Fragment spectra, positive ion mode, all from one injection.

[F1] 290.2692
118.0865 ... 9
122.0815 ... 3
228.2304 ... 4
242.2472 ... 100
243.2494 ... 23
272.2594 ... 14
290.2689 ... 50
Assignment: Likely formula C16H35NO3 ([M+H]+, ion C16H36NO3+). Likely class: Organonitrogen compounds. Estimated probability 0.80. RT 6.4 min.
Peak formulas, by exact mass: 118.0865 = C5H12NO2+; 242.2472 = C15H32NO+ (CH4O2 lost); 272.2594 = C16H34NO2+ (H2O lost); 290.2689 = C16H36NO3+ (precursor)
Candidates for C16H35NO3 [M+H]+, with the chance of each: N,N-bis(2-hydroxyethyl)dodecan-1-amine oxide, CCCCCCCCCCCC[N+]([O-])(CCO)CCO (46%); something else (54%)

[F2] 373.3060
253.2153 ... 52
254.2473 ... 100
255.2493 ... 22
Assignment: Tentatively CCCCCCCCCCCCCC(=O)NCCN(CCO)CC(=O)O or a related isomer (C20H40N2O4, [M+H]+). Estimated probability 0.55. RT 6.9 min.
Peak formulas, by exact mass: 253.2153 = C16H29O2+; 254.2473 = C16H32NO+
Candidates for C20H40N2O4 [M+H]+, with the chance of each: CCCCCCCCCCCCCC(=O)NCCN(CCO)CC(=O)O (55%); something else (45%)

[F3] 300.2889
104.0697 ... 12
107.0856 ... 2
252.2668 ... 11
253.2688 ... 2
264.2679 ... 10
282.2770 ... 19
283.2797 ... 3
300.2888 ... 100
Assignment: Composition C18H38NO2+; not identified further. A better scan would help confirm this. Estimated probability 0.93. RT 7.3 min.
Peak formulas, by exact mass: 104.0697 = C4H10NO2+; 107.0856 = C8H11+; 252.2668 = C17H34N+ (CH4O2 lost); 264.2679 = C18H34N+ (2 H2O lost); 282.2770 = C18H36NO+ (H2O lost); 300.2888 = C18H38NO2+ (precursor)

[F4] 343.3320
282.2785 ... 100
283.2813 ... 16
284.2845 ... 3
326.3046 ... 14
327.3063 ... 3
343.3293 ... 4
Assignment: Likely formula C20H42N2O2 ([M+H]+, ion C20H43N2O2+). Estimated probability 0.99. RT 7.5 min.
Peak formulas, by exact mass: 282.2785 = C18H36NO+ (C2H7NO lost); 326.3046 = C20H40NO2+ (NH3 lost); 343.3293 = C20H43N2O2+ (precursor)
Candidates for C20H42N2O2 [M+H]+, with the chance of each: N-[2-(2-hydroxyethylamino)ethyl]hexadecanamide, CCCCCCCCCCCCCCCC(=O)NCCNCCO (30%); CCCCCCCCCCCCCCCC(=O)N(CCN)CCO (in silico) (9%); something else (61%)

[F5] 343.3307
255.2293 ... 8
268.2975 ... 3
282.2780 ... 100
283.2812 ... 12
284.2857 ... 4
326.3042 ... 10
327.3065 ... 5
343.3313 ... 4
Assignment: Likely formula C20H42N2O2 ([M+H]+, ion C20H43N2O2+). Estimated probability 0.99. RT 7.6 min.
Peak formulas, by exact mass: 255.2293 = C16H31O2+ (C4H12N2 lost); 282.2780 = C18H36NO+ (C2H7NO lost); 326.3042 = C20H40NO2+ (NH3 lost); 343.3313 = C20H43N2O2+ (precursor)
Candidates for C20H42N2O2 [M+H]+, with the chance of each: N-[2-(2-hydroxyethylamino)ethyl]hexadecanamide, CCCCCCCCCCCCCCCC(=O)NCCNCCO (30%); CCCCCCCCCCCCCCCC(=O)N(CCN)CCO (in silico) (9%); something else (61%)

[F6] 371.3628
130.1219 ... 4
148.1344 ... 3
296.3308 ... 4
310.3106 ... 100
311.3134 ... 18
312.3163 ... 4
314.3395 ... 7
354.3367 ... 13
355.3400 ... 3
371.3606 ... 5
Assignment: Likely formula C22H46N2O2 ([M+H]+, ion C22H47N2O2+). Estimated probability 0.97. RT 8.2 min.
Peak formulas, by exact mass: 296.3308 = C20H42N+ (C2H5NO2 lost); 310.3106 = C20H40NO+ (C2H7NO lost); 314.3395 = C20H44NO+ (C2H3NO lost); 354.3367 = C22H44NO2+ (NH3 lost); 371.3606 = C22H47N2O2+ (precursor)
Candidates for C22H46N2O2 [M+H]+, with the chance of each: N-[2-(2-hydroxyethylamino)ethyl]octadecanamide, CCCCCCCCCCCCCCCCCC(=O)NCCNCCO (30%); N-(2-aminoethyl)-N-(2-hydroxyethyl)octadecanamide, CCCCCCCCCCCCCCCCCC(=O)N(CCN)CCO (3%); something else (67%)

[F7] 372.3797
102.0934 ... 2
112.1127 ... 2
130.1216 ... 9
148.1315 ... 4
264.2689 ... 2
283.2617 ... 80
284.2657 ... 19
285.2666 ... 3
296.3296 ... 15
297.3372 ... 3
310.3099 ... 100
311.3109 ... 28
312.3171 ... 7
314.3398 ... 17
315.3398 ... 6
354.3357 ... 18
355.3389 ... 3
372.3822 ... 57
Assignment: Ranked ion formulas (unconfirmed): C23H50NO2+, score 0.16. RT 8.3 min.

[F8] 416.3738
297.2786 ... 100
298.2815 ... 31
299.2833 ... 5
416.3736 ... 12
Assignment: Tentative composition C24H50NO4+. Estimated probability 0.75. RT 8.4 min.
Peak formulas, by exact mass: 297.2786 = C19H37O2+; 416.3736 = C24H50NO4+ (precursor)
Candidates for C24H50NO4 [M]+, with the chance of each: CCCCCCCCCCCCCCCCC(=O)OCC[N+](C)(CCO)CCO (in silico) (11%); something else (89%)

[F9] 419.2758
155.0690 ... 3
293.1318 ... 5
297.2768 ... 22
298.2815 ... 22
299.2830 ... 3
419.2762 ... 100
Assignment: Tentative composition C23H40NaO5+. This ion alone may not settle the call. RT 8.5 min.

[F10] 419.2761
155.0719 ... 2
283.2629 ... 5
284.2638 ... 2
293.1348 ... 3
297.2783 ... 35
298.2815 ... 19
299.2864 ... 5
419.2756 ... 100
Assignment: Tentative composition C23H40NaO5+. This ion alone may not settle the call. Estimated probability 0.76. RT 8.5 min.
Peak formulas, by exact mass: 155.0719 = C8H11O3+; 283.2629 = C18H35O2+; 293.1348 = C14H22NaO5+; 297.2783 = C19H37O2+; 419.2756 = C23H40NaO5+ (precursor)

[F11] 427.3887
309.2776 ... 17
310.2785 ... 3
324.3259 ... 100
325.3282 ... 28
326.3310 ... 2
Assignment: Tentatively carboxymethyl-dimethyl-[3-(octadecanoylamino)propyl]azanium, CCCCCCCCCCCCCCCCCC(=O)NCCC[N+](C)(C)CC(=O)[O-] or a related isomer (C25H50N2O3, [M+H]+). Estimated probability 0.68. RT 8.6 min.
Peak formulas, by exact mass: 309.2776 = C20H37O2+; 324.3259 = C21H42NO+
Candidates for C25H50N2O3 [M+H]+, with the chance of each: carboxymethyl-dimethyl-[3-(octadecanoylamino)propyl]azanium, CCCCCCCCCCCCCCCCCC(=O)NCCC[N+](C)(C)CC(=O)[O-] (68%); CC(C)CCCCCCCCCCCCCCC(=O)NCCC[N+](C)(C)CC(=O)[O-] (6%); something else (26%)

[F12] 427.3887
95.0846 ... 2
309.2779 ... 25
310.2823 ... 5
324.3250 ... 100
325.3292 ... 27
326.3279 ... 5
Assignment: Tentatively carboxymethyl-dimethyl-[3-(octadecanoylamino)propyl]azanium, CCCCCCCCCCCCCCCCCC(=O)NCCC[N+](C)(C)CC(=O)[O-] or a related isomer (C25H50N2O3, [M+H]+). Estimated probability 0.67. RT 8.6 min.
Peak formulas, by exact mass: 309.2779 = C20H37O2+; 324.3250 = C21H42NO+
Candidates for C25H50N2O3 [M+H]+, with the chance of each: carboxymethyl-dimethyl-[3-(octadecanoylamino)propyl]azanium, CCCCCCCCCCCCCCCCCC(=O)NCCC[N+](C)(C)CC(=O)[O-] (67%); CC(C)CCCCCCCCCCCCCCC(=O)NCCC[N+](C)(C)CC(=O)[O-] (6%); something else (27%)

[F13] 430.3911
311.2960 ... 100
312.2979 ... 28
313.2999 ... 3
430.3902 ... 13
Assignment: Tentatively bis(2-hydroxyethyl)-methyl-(2-octadecanoyloxyethyl)azanium, CCCCCCCCCCCCCCCCCC(=O)OCC[N+](C)(CCO)CCO or a related isomer (C25H52NO4, [M]+). Estimated probability 0.62. RT 8.8 min.
Peak formulas, by exact mass: 311.2960 = C20H39O2+; 430.3902 = C25H52NO4+ (precursor)
Candidates, with the chance of each: bis(2-hydroxyethyl)-methyl-(2-octadecanoyloxyethyl)azanium, CCCCCCCCCCCCCCCCCC(=O)OCC[N+](C)(CCO)CCO as [M]+ (62%); 2-(2-prop-2-enoxyethoxy)ethyl octadecanoate, C=CCOCCOCCOC(=O)CCCCCCCCCCCCCCCCC as [M+NH4]+ (4%); 2-[2-[2-(methylamino)ethoxy]ethoxy]ethyl octadecanoate, CCCCCCCCCCCCCCCCCC(=O)OCCOCCOCCNC as [M+H]+ (3%); something else (31%)

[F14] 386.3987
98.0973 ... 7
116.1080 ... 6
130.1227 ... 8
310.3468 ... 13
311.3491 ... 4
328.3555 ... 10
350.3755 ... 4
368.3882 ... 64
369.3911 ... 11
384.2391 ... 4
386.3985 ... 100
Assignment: Tentatively 1-[2-hydroxypropyl(octadecyl)amino]propan-2-ol, CCCCCCCCCCCCCCCCCCN(CC(C)O)CC(C)O or a related isomer (C24H51NO2, [M+H]+). Likely class: Organonitrogen compounds. Estimated probability 0.65. RT 8.9 min.
Peak formulas, by exact mass: 98.0973 = C6H12N+; 116.1080 = C6H14NO+; 130.1227 = C7H16NO+; 310.3468 = C21H44N+ (C3H8O2 lost); 328.3555 = C21H46NO+ (C3H6O lost); 350.3755 = C24H48N+ (2 H2O lost); 368.3882 = C24H50NO+ (H2O lost); 386.3985 = C24H52NO2+ (precursor)
Candidates for C24H51NO2 [M+H]+, with the chance of each: 1-[2-hydroxypropyl(octadecyl)amino]propan-2-ol, CCCCCCCCCCCCCCCCCCN(CC(C)O)CC(C)O (65%); something else (35%)

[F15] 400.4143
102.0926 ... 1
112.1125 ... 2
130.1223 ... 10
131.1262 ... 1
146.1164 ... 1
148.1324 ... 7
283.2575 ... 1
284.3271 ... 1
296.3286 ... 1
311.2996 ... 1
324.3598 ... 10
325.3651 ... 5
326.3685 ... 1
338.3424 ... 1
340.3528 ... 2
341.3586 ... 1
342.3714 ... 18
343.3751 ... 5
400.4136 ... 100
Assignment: Likely formula C25H54NO2 ([M]+, ion C25H54NO2+). Likely class: Organonitrogen compounds. Estimated probability 0.83. RT 9.0 min.
Peak formulas, by exact mass: 112.1125 = C7H14N+; 130.1223 = C7H16NO+; 146.1164 = C7H16NO2+; 148.1324 = C7H18NO2+; 296.3286 = C20H42N+; 324.3598 = C22H46N+ (C3H8O2 lost); 342.3714 = C22H48NO+ (C3H6O lost); 400.4136 = C25H54NO2+ (precursor)
Candidates for C25H54NO2 [M]+, with the chance of each: bis(2-hydroxypropyl)-methyl-octadecylazanium, CCCCCCCCCCCCCCCCCC[N+](C)(CC(C)O)CC(C)O (30%); CCCCCCCCCCCCCCCCCC[N+](C)(CCCO)CCCO (in silico) (7%); something else (63%)

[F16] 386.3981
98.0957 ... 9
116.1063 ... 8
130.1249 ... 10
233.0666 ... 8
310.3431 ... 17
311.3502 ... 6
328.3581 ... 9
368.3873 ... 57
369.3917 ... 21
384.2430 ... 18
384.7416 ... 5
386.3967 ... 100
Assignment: Tentative composition C24H52NO2+. Estimated probability 0.86. RT 9.0 min.
Peak formulas, by exact mass: 98.0957 = C6H12N+; 116.1063 = C6H14NO+; 310.3431 = C21H44N+ (C3H8O2 lost); 328.3581 = C21H46NO+ (C3H6O lost); 368.3873 = C24H50NO+ (H2O lost); 386.3967 = C24H52NO2+ (precursor)
Candidates for C24H51NO2 [M+H]+, with the chance of each: 1-[2-hydroxypropyl(octadecyl)amino]propan-2-ol, CCCCCCCCCCCCCCCCCCN(CC(C)O)CC(C)O (11%); something else (89%)

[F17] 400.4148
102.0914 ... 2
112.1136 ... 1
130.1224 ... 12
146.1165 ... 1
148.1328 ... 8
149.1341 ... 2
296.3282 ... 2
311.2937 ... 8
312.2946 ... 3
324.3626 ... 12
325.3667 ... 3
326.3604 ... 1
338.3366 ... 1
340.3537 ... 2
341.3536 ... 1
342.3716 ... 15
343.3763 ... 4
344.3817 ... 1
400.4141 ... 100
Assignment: Likely formula C25H54NO2 ([M]+, ion C25H54NO2+). Likely class: Organonitrogen compounds. Estimated probability 0.84. RT 9.0 min.
Peak formulas, by exact mass: 102.0914 = C5H12NO+; 112.1136 = C7H14N+; 130.1224 = C7H16NO+; 146.1165 = C7H16NO2+; 148.1328 = C7H18NO2+; 296.3282 = C20H42N+; 324.3626 = C22H46N+ (C3H8O2 lost); 340.3537 = C22H46NO+ (C3H8O lost); 342.3716 = C22H48NO+ (C3H6O lost); 400.4141 = C25H54NO2+ (precursor)
Candidates for C25H54NO2 [M]+, with the chance of each: bis(2-hydroxypropyl)-methyl-octadecylazanium, CCCCCCCCCCCCCCCCCC[N+](C)(CC(C)O)CC(C)O (43%); CCCCCCCCCCCCCCCCCC[N+](C)(CCCO)CCCO (in silico) (7%); something else (50%)

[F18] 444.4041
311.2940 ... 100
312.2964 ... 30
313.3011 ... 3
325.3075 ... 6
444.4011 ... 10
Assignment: Tentative composition C26H54NO4+. Estimated probability 0.68. RT 9.3 min.
Peak formulas, by exact mass: 311.2940 = C20H39O2+; 325.3075 = C21H41O2+; 444.4011 = C26H54NO4+ (precursor)
Candidates for C26H54NO4 [M]+, with the chance of each: CCCCCCCCCCCCCCCCCC(=O)OCC[N+](C)(C)CCOCCO (in silico) (11%); something else (89%)

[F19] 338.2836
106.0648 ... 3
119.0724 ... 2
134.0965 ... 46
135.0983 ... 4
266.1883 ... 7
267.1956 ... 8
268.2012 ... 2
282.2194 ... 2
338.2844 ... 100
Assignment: [M+H]+ of C24H35N, probably CC(C)(C)CC(C)(C)c1ccc(Nc2ccc(C(C)(C)C)cc2)cc1. Likely class: Benzene and substituted derivatives. Estimated probability 0.75. RT 11.0 min.
Peak formulas, by exact mass: 106.0648 = C7H8N+; 134.0965 = C9H12N+; 266.1883 = C19H24N+ (*C(C)(C)c1ccc(Nc2ccc(C(C)(C)C)cc2)cc1); 282.2194 = C20H28N+ (C4H8 lost); 338.2844 = C24H36N+ (precursor)
Candidates for C24H35N [M+H]+, with the chance of each: CC(C)(C)CC(C)(C)c1ccc(Nc2ccc(C(C)(C)C)cc2)cc1 (75%); something else (25%)

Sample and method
Organism listed for the study: Homo sapiens
Instrument: maXis
Sample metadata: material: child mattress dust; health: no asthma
Title: Mattress Dust
